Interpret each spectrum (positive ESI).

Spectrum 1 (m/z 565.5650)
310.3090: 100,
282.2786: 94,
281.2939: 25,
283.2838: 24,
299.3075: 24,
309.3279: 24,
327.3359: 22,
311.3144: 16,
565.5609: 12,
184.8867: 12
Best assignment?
Likely N-[2-(hexadecanoylamino)ethyl]octadecanamide, CCCCCCCCCCCCCCCCCC(=O)NCCNC(=O)CCCCCCCCCCCCCCC or a close isomer (C36H72N2O2, [M+H]+). Observed at 563 s.
Peak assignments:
565.5609: C36H73N2O2+ (precursor)
327.3359: C20H43N2O+
310.3090: C20H40NO+
282.2786: C18H36NO+
281.2939: C18H37N2+
Chance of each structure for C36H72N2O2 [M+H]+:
N-[2-(hexadecanoylamino)ethyl]octadecanamide, CCCCCCCCCCCCCCCCCC(=O)NCCNC(=O)CCCCCCCCCCCCCCC 0.73
none of these 0.27

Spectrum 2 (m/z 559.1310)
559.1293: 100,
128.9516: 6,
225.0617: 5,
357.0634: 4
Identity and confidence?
Reads as siloxane background ion. A better scan would help confirm this. Observed at 495 s.

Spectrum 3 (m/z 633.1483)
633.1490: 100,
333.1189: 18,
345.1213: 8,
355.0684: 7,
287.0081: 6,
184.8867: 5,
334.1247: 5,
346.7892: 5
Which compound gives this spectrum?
Reads as siloxane background ion. A better scan would help confirm this. Observed at 529 s.

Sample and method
Organism: Homo sapiens
Instrument: maXis
Preparation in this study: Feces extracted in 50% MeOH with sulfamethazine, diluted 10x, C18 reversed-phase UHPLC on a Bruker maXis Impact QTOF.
Material: feces
Treatment: no buffer
Extract: 50% methanol
Clinical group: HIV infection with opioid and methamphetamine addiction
Method: C18 RP-UHPLC, Bruker maXis Impact
Data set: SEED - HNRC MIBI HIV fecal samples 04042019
